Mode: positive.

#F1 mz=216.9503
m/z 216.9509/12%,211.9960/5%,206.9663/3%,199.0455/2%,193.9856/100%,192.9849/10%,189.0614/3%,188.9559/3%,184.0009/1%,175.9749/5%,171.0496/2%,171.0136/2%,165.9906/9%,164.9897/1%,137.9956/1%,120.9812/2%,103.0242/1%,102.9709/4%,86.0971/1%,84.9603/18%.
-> Likely inorganic or metal-containing ion. tR 0.5 min.

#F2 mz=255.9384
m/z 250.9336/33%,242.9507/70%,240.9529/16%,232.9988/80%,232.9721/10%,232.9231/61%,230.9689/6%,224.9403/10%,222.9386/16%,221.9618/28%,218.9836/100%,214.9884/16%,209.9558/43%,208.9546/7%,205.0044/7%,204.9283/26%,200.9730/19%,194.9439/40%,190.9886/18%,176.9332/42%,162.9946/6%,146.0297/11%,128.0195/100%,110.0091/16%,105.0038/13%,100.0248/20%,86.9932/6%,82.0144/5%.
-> Likely inorganic or metal-containing ion. tR 0.5 min.

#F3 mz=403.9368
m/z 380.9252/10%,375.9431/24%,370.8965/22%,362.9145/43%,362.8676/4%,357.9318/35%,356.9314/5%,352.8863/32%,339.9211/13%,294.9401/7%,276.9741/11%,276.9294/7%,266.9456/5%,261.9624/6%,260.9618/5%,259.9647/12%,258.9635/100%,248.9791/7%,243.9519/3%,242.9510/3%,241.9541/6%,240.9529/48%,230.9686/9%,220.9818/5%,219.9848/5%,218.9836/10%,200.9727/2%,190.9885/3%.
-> Likely inorganic or metal-containing ion. tR 0.5 min.

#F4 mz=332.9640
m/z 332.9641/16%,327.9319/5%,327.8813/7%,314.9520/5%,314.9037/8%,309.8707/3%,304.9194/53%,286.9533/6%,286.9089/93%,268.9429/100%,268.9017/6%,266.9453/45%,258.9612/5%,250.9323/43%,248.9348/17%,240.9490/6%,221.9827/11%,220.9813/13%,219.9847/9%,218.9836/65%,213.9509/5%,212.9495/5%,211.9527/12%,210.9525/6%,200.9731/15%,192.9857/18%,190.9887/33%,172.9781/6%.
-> Likely inorganic or metal-containing ion. tR 0.6 min.

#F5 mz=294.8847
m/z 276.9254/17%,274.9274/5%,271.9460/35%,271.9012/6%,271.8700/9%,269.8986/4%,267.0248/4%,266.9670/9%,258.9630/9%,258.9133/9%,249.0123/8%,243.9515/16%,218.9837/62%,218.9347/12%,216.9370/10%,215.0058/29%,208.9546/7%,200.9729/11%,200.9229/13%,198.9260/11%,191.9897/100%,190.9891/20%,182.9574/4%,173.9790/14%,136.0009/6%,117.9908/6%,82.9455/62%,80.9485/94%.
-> Likely inorganic or metal-containing ion. tR 0.6 min.

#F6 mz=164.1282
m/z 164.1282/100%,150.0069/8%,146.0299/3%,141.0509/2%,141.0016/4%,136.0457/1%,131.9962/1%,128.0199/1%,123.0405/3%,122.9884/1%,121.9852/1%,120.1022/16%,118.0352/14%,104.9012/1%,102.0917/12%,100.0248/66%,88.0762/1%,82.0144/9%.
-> Tentative composition C7H18NO3+. tR 0.6 min.

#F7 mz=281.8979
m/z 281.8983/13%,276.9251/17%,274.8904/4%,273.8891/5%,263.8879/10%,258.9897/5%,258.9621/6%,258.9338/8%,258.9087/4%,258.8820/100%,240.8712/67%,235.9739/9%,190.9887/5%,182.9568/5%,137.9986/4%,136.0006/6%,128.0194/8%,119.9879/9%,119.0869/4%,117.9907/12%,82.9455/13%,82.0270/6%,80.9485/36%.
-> Likely inorganic or metal-containing ion. tR 0.6 min.

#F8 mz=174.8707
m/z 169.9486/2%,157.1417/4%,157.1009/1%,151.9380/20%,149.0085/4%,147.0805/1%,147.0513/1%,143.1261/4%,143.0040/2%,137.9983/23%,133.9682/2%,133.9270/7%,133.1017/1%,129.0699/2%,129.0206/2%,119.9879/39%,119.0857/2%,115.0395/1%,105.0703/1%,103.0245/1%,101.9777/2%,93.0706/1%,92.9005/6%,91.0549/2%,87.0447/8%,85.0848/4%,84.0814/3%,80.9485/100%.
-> Likely inorganic or metal-containing ion. tR 0.7 min.

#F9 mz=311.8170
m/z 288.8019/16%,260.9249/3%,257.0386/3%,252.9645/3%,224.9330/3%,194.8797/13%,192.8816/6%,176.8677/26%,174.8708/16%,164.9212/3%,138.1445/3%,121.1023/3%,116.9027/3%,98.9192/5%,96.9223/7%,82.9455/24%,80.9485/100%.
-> Likely inorganic or metal-containing ion. tR 0.7 min.

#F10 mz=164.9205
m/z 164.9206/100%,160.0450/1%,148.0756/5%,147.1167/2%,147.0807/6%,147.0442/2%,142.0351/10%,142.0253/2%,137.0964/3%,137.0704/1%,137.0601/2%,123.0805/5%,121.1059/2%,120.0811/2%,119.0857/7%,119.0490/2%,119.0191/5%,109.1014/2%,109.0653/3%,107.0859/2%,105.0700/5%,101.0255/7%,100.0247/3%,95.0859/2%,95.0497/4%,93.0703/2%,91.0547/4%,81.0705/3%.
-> No formula scored well. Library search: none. tR 0.7 min.

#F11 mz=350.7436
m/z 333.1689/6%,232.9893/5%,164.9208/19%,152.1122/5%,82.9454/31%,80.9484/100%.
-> Likely inorganic or metal-containing ion. tR 0.7 min.

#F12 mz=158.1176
m/z 158.1177/100% "C8H16NO2+ precursor",143.9979/1%,140.1073/6% "C8H14NO+ (H2O lost)",140.0703/2%,134.9730/1%,125.0030/4%,123.1169/4%,120.9809/3%,116.0708/1%,113.0602/1%,112.0873/1%,112.0761/3%,111.9689/3%,106.9924/3%,102.9709/6%,102.0917/3%,102.0554/1%,101.0603/1%,99.0444/1%,98.0969/72% "C6H12N+ (C2H4O2 lost)",98.0604/3% "C5H8NO+ (C3H8O lost)",97.0081/2%,86.0970/1%,85.0655/2%,84.9603/21%,84.0814/2%,84.0450/1%,81.0704/4% "C6H9+ (C2H7NO2 lost)".
-> C8H16NO2+; most likely C8H15NO2 as [M+H]+. No structure assigned. tR 0.8 min.

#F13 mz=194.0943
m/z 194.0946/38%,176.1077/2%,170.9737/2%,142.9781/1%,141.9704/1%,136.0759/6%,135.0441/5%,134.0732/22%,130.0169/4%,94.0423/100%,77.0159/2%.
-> Composition C9H17KNO+; not identified further. Another ion of the same compound would help confirm this. tR 1.0 min.

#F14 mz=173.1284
m/z 173.1290/4% "C8H17N2O2+ precursor",156.1027/1%,155.1183/1%,150.0142/17%,149.9614/1%,149.9402/6%,132.0038/6%,131.9298/2%,128.1432/2%,127.0757/1%,122.0195/11%,117.1025/22% "C5H13N2O+ (C3H4O lost)",113.0602/1%,109.1015/1%,100.1126/3%,100.0761/100% "C5H10NO+ (C3H7NO lost)",99.0921/30% "C5H11N2+ (C3H6O2 lost)",99.0037/2%,90.9038/3%,85.0653/1%,81.0706/1%.
-> [M+H]+ of C8H16N2O2; best candidate, uncertain: N-[2-(propanoylamino)ethyl]propanamide, CCC(=O)NCCNC(=O)CC. Class: Carboxylic acids and derivatives. tR 1.7 min.
Candidates for C8H16N2O2 [M+H]+, with the chance of each: N-[2-(propanoylamino)ethyl]propanamide, CCC(=O)NCCNC(=O)CC 0.50; none of these 0.50

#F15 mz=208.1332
m/z 208.1334/10% "C12H18NO2+ precursor",190.1226/100% "C12H16NO+ (H2O lost)",143.9968/10%,125.9865/5%,120.9810/3%,108.0579/5%,102.9707/6%,84.9603/30%.
-> Tentative composition C12H18NO2+. This spectrum alone may not be enough to confirm it. tR 2.1 min.

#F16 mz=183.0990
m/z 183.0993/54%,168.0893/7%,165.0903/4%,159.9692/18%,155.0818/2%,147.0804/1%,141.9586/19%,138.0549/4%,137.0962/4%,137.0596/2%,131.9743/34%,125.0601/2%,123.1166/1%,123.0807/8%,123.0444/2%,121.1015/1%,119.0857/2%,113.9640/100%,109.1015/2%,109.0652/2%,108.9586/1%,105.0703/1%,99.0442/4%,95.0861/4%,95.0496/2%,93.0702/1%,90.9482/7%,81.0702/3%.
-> Tentative composition C6H11N6O+. This spectrum alone may not be enough to confirm it. Much of the strong signal is not assigned to this ion. tR 2.3 min.

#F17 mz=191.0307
m/z 191.0308/19% "C6H11N2OS2+ precursor",167.9768/2%,145.1012/2%,139.9820/2%,138.0043/28% "C3H8NOS2+ (C3H3N lost)",119.9939/9% "C3H6NS2+ (C3H5NO lost)",116.9665/1%,104.0169/4%,88.0221/100% "C3H6NS+ (C3H5NOS lost)",76.0222/4%.
-> C6H11N2OS2+; most likely C6H10N2OS2 as [M+H]+. No structure assigned. tR 2.7 min.
Candidates for C6H10N2OS2 [M+H]+, with the chance of each: N#CCCSC(=S)NCCO (in silico) 0.05; CN(C)C(=S)S(=O)CCC#N (in silico) 0.05; none of these 0.90

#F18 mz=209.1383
m/z 191.1433/3%,191.1066/3%,191.0698/3%,181.0975/3%,165.1124/4% "C7H17O4+ (C2H4O lost)",163.1119/3%,163.0752/3%,149.0963/4%,147.1017/6% "C7H15O3+ (C2H6O2 lost)",145.1012/4%,145.0000/3%,143.9967/6%,135.0803/3%,133.0860/19% "C6H13O3+ (C3H8O2 lost)",131.0854/3%,121.1013/4%,121.0650/2%,109.0652/4%,107.0857/3%,103.0758/100% "C5H11O2+ (C4H10O3 lost)",102.9705/4%,95.0494/3%,93.0704/3%,89.0602/62% "C4H9O2+ (C5H12O3 lost)",84.9603/16%,82.9455/2%,81.0706/2%,80.9485/3%.
-> [M+H]+ of C9H20O5, probably COCCOCCOCCOCCO. Class: Organooxygen compounds. tR 2.7 min.
Candidates for C9H20O5 [M+H]+, with the chance of each: COCCOCCOCCOCCO 0.80; none of these 0.20

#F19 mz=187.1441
m/z 187.1441/20% "C9H19N2O2+ precursor",169.1343/2%,163.9403/7%,159.1492/100% "C8H19N2O+ (CO lost)",156.0115/2%,151.0752/2%,145.1337/80% "C7H17N2O+ (C2H2O lost)",142.1228/33% "C8H16NO+ (CH3NO lost)",141.0911/2%,137.0597/3%,135.9457/2%,128.9508/4%,128.1072/22% "C7H14NO+ (C2H5NO lost)",127.1233/3%,127.0756/2%,123.9456/3%,123.0807/3%,117.1389/8% "C6H17N2+ (C3H2O2 lost)",116.9522/2%,109.0652/7% "C7H9O+ (C2H10N2O lost)",105.9349/4%,100.1125/66% "C6H14N+ (C3H5NO2 lost)",91.0546/2%,90.9483/3%,84.9602/2%,83.0861/21% "C6H11+ (C3H8N2O2 lost)",81.0705/9% "C6H9+ (C3H10N2O2 lost)",79.0547/2%.
-> [M+H]+ of C9H18N2O2; best candidate, uncertain: N-(6-formamidohexyl)acetamide, CC(=O)NCCCCCCNC=O. Class: Carboxylic acids and derivatives. tR 2.8 min.
Candidates for C9H18N2O2 [M+H]+, with the chance of each: N-(6-formamidohexyl)acetamide, CC(=O)NCCCCCCNC=O 0.65; none of these 0.35

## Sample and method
Source given for the study: environmental samples
Mass spectrometer: Q Exactive
Preparation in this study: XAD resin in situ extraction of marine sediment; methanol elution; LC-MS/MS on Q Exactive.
Sample metadata: material: marine sediment; extract: XAD resin in situ extraction
Data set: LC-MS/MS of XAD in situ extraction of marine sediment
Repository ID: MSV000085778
